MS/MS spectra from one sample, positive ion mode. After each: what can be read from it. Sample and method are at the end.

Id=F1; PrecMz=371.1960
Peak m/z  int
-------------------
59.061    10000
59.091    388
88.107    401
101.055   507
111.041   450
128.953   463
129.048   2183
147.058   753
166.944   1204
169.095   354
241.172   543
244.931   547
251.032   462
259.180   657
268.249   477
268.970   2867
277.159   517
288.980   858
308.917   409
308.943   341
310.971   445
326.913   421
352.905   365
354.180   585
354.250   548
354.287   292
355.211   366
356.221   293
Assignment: Small ions: 59.061 C2H7N2+. Candidate ion formulas, none certain: C21H27N2O4+ (score 0.09, explains 32%). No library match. It comes off at 0.1 min.

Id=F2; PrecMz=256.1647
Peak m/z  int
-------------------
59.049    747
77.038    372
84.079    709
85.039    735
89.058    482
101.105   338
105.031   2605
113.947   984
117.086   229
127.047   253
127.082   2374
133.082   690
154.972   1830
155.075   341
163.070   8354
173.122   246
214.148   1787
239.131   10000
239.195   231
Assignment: Small ions: 85.039 C3H5N2O+, 59.049 C3H7O+. No formula scored well. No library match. It comes off at 0.2 min.

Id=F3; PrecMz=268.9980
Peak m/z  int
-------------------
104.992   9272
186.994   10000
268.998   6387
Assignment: Likely salt cluster ion: C6H9O6Na4+. It comes off at 0.4 min.

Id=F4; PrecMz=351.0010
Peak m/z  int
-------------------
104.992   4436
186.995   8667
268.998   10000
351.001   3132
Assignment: Likely salt cluster ion: C8H12O8Na5+. It comes off at 0.4 min.

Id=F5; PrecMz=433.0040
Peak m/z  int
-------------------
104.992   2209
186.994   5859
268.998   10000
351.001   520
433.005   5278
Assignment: Likely salt cluster ion: C10H15O10Na6+. It comes off at 0.4 min.

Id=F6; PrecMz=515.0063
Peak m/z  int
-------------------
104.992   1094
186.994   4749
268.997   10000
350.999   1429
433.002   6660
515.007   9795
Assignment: Likely salt cluster ion: C12H18O12Na7+. It comes off at 0.4 min.

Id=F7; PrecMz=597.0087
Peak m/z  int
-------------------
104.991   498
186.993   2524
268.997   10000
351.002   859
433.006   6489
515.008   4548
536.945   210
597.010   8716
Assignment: Likely salt cluster ion: C14H21O14Na8+. It comes off at 0.4 min.

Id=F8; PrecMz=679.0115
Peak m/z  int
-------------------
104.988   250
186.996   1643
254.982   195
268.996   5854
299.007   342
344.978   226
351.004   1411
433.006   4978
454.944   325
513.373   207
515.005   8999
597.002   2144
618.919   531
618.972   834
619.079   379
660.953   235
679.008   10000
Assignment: Likely salt cluster ion: C16H24O16Na9+. It comes off at 0.4 min.

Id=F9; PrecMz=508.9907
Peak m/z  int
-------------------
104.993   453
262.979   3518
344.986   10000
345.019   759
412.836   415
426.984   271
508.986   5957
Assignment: Likely inorganic or metal-containing ion. It comes off at 0.4 min.

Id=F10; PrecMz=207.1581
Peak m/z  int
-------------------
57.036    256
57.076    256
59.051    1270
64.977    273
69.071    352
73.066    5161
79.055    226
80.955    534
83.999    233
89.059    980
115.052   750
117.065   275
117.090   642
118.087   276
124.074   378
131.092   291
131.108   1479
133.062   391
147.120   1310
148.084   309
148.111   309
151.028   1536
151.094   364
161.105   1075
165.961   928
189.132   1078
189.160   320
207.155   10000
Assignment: Small ions: 131.108 C7H15O2+, 89.059 C4H9O2+. Candidate ion formulas, none certain: C10H23O4+ (score 0.23, explains 32%). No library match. It comes off at 0.5 min.

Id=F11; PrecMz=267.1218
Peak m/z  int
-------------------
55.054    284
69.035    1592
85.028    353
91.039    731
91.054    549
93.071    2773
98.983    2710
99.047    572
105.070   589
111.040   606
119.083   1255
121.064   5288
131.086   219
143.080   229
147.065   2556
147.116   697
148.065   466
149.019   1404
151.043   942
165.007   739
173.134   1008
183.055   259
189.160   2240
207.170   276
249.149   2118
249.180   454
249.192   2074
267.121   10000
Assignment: Ion formula probably C14H19O5+. It comes off at 0.5 min.

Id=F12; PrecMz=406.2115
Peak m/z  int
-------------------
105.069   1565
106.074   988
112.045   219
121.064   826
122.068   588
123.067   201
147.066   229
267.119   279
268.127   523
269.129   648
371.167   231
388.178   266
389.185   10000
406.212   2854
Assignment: Ion formula probably C22H30NO6+. The selected precursor is its M+2 isotope peak. It comes off at 0.6 min.

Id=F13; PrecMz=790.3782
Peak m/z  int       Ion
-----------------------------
105.070   418       C8H9+
121.064   230
267.121   677       C14H19O5+
387.180   10000     C22H27O6+
404.206   6484      C22H30NO6+
790.379   2971      C44H56NO12+ (precursor)
Assignment: Tentatively Cc1ccc(C2OC3COC(c4ccc(C)cc4)OC3C(C(O)CO)O2)cc1 (C22H26O6, [2M+NH4]+). Another ion of the same compound would help confirm this. It comes off at 0.6 min.

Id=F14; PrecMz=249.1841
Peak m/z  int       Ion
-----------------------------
105.073   255
109.103   159
119.047   222
119.084   511       C9H11+ (loss of C7H14O2)
121.103   168
128.061   259
131.086   373       C10H11+ (loss of C6H14O2)
133.101   692       C10H13+ (loss of C6H12O2)
142.077   206
145.103   196
147.116   580       C11H15+ (loss of C5H10O2)
161.096   1226      C11H13O+ (loss of C5H12O)
161.130   271
166.136   439
167.107   184
171.118   206       C13H15+ (loss of C3H10O2)
173.130   214
175.110   538       C12H15O+ (loss of C4H10O)
187.143   237
189.126   224       C13H17O+ (loss of C3H8O)
189.163   853       C14H21+ (loss of C2H4O2)
191.139   506
193.123   170
207.116   176
207.175   307       C14H23O+ (loss of C2H2O)
213.170   431
231.174   4746      C16H23O+ (loss of H2O)
249.184   10000     C16H25O2+ (precursor)
Assignment: Likely formula C16H24O2 ([M+H]+, ion C16H25O2+). It comes off at 0.6 min.

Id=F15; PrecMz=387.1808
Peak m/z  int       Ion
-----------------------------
69.035    170
79.055    186
93.070    205
105.070   8223      C8H9+
119.049   348       C8H7O+
121.064   1428      C8H9O+
129.055   219
147.064   305
263.091   186
267.123   613       C14H19O5+ (loss of C8H8O)
281.102   320
327.072   203
387.180   10000     C22H27O6+ (precursor)
Assignment: Likely formula C22H26O6 ([M+H]+, ion C22H27O6+). It comes off at 0.6 min.
Possible structures for C22H26O6 [M+H]+ (probability): Cc1ccc(C2OC3COC(c4ccc(C)cc4)OC3C(C(O)CO)O2)cc1 (51%); Cc1ccc(C2OCC(C3OC(c4ccc(C)cc4)OC3C(O)CO)O2)cc1 (5%); Cc1ccc(C2OCC(C(O)C(O)C3COC(c4ccc(C)cc4)O3)O2)cc1 (4%); not listed (40%)

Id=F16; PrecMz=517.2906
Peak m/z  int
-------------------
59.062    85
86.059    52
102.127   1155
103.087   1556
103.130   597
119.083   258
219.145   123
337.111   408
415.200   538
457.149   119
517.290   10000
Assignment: Small ions: 103.087 C4H11N2O+, 102.127 C6H16N+. No formula scored well. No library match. It comes off at 0.7 min.

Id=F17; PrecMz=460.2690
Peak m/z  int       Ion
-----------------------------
119.086   3074      C9H11+
135.080   1010      C9H11O+
281.138   573       C15H21O5+ (loss of C11H17NO)
295.113   224
397.200   143
415.209   5771      C24H31O6+ (loss of C2H7N)
460.267   10000     C26H38NO6+ (precursor)
Assignment: Ion formula probably C26H38NO6+. It comes off at 0.7 min.

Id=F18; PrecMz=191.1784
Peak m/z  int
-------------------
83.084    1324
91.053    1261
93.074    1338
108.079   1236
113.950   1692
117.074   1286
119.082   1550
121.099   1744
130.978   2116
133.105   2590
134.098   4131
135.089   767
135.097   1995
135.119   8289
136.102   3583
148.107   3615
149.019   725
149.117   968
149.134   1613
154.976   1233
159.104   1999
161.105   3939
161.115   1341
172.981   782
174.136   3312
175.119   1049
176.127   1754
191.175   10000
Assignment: Ion formula probably C14H23+. This scan alone may not settle the call. It comes off at 0.8 min.

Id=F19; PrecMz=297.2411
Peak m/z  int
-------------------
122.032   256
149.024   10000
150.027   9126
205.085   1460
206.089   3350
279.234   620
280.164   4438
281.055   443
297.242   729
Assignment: Ion formula C18H33O3+; adduct and structure open. This scan alone may not settle the call. Some main peaks are unassigned, so the spectrum may be mixed. It comes off at 0.9 min.

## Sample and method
Sample: run type: standard; material: lipid standard mixture; method: positive mode QTOF lipidomics
Project: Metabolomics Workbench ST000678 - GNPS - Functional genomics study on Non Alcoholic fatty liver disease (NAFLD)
